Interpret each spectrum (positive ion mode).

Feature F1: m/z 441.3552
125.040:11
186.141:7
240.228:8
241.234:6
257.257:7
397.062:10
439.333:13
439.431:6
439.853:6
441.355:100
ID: Tentative composition C24H50NaO5+. Another ion of the same compound would help confirm this. Eluted at 503 s.

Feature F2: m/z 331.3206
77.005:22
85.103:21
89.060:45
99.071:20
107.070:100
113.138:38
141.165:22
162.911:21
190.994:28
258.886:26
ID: Tentative composition C20H43O3+. Much of the strong signal is not assigned to this ion. Eluted at 503 s.

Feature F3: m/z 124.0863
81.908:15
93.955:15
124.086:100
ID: Tentative composition C6H10N3+. A better scan would help confirm this. Eluted at 508 s.

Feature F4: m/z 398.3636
102.862:4
109.012:4
170.154:100 [C10H20NO+]
171.157:15
172.159:6
188.166:50 [C10H22NO2+]
189.164:8 [C14H21+]
190.171:4
254.249:4 [C16H32NO+]
296.295:13 [C19H38NO+]
ID: Tentatively the lipid Cer 24:1;O2 (C24H47NO3, [M+H]+). Eluted at 515 s.

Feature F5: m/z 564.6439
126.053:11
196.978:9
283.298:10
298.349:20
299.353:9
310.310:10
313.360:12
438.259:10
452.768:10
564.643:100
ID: Tentative composition C39H82N+. Eluted at 515 s.

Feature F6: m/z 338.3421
95.084:6
97.100:7 [C7H13+]
107.085:5 [C8H11+]
111.117:5 [C8H15+]
123.117:4 [C9H15+]
135.117:5 [C10H15+]
303.306:5 [C22H39+ (loss of H2O + NH3)]
321.316:13 [C22H41O+ (loss of NH3)]
322.322:7
338.342:100 [C22H44NO+ (precursor)]
ID: Tentatively the lipid FA 22:1 amide (C22H43NO, [M+H]+). Eluted at 522 s.

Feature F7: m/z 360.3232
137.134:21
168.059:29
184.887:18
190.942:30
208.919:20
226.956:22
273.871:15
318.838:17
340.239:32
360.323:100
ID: Composition C22H43NNaO+; not identified further. Another ion of the same compound would help confirm this. Much of the strong signal is not assigned to this ion. Eluted at 523 s.

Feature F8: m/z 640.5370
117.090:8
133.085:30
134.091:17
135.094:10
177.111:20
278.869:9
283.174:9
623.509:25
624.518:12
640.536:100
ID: Tentative composition C34H74NO9+. Eluted at 531 s.

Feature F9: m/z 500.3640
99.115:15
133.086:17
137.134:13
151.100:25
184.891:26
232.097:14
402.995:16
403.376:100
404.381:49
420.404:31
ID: Mass differences fit SO3 to 420.404. Formula: undetermined. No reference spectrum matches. Eluted at 533 s.

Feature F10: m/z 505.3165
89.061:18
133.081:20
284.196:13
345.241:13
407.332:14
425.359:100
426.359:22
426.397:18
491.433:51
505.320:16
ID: Mass differences fit SO3 to 425.359. Fragments with one fitting formula: 89.061 C4H9O2+. Commonly read as 89.061 (polyethylene glycol unit), though other structures fit. Formula: undetermined. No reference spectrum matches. Eluted at 536 s.

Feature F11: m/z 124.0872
83.062:6 [C4H7N2+ (loss of C2H3N)]
96.889:8
97.075:6 [C5H9N2+ (loss of HCN)]
124.087:100 [C6H10N3+ (precursor)]
ID: Tentative composition C6H10N3+. Eluted at 542 s.

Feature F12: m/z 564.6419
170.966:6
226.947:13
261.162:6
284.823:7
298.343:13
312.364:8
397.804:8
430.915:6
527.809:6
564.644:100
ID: Tentative composition C39H82N+. A better scan would help confirm this. Eluted at 548 s.

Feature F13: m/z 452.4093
168.929:13
170.155:100 [C10H20NO+]
171.154:18
188.166:26
284.817:16
308.294:93 [C20H38NO+]
309.300:44
326.307:41 [C20H40NO2+]
450.400:18
452.408:37 [C28H54NO3+ (precursor)]
ID: Tentative composition C28H54NO3+. Eluted at 549 s.

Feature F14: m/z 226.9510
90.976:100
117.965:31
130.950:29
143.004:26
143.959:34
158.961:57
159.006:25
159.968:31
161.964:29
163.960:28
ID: Likely inorganic or metal-containing ion. A better scan would help confirm this. Eluted at 569 s.

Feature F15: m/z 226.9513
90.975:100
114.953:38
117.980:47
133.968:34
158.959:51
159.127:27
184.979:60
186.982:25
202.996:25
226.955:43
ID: Likely inorganic or metal-containing ion. A better scan would help confirm this. Eluted at 571 s.

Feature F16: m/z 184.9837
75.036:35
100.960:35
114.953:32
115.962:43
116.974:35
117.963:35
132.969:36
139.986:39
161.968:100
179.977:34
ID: Likely inorganic or metal-containing ion. Eluted at 571 s.

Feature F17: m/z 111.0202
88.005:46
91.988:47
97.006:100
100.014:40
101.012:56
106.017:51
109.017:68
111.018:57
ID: Tentative composition C2H8O3P+. A better scan would help confirm this. Eluted at 572 s.

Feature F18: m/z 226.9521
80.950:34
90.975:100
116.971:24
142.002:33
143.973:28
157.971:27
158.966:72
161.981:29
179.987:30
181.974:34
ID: Likely inorganic or metal-containing ion. A better scan would help confirm this. Eluted at 575 s.

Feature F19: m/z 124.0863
83.061:10 [C4H7N2+ (loss of C2H3N)]
107.059:9 [C6H7N2+ (loss of NH3)]
124.086:100 [C6H10N3+ (precursor)]
ID: Tentative composition C6H10N3+. A better scan would help confirm this. Eluted at 576 s.

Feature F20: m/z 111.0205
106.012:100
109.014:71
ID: Tentative composition C2H8O3P+. A better scan would help confirm this. Eluted at 583 s.

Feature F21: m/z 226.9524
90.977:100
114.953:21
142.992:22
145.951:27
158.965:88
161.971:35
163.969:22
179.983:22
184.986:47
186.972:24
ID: Likely inorganic or metal-containing ion. Eluted at 586 s.

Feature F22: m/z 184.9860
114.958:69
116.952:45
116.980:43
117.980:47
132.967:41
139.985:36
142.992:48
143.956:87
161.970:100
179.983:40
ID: Likely inorganic or metal-containing ion. A better scan would help confirm this. Eluted at 586 s.

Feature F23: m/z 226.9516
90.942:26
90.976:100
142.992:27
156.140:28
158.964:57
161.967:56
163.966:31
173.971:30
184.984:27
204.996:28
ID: Likely inorganic or metal-containing ion. A better scan would help confirm this. Eluted at 587 s.

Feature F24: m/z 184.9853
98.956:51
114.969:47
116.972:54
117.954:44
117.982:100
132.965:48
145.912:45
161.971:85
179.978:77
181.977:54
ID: Likely inorganic or metal-containing ion. A better scan would help confirm this. Eluted at 590 s.

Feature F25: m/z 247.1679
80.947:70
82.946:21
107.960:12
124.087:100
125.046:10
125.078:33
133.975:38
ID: Tentative composition C12H19N6+. A better scan would help confirm this. Eluted at 591 s.

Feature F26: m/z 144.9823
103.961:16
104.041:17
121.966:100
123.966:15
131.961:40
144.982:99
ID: Likely inorganic or metal-containing ion. Eluted at 595 s.

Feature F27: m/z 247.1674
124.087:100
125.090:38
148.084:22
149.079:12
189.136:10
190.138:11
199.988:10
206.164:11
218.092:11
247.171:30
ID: Tentative composition C12H19N6+. A better scan would help confirm this. Eluted at 596 s.

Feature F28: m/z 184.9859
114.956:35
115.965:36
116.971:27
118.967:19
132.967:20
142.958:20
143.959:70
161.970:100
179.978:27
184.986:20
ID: Likely inorganic or metal-containing ion. Eluted at 600 s.

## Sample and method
Organism listed for the study: Homo sapiens
Acquired on: maXis
Method: UPLC-Q-TOF maXis positive mode
Material: personal beauty product
Data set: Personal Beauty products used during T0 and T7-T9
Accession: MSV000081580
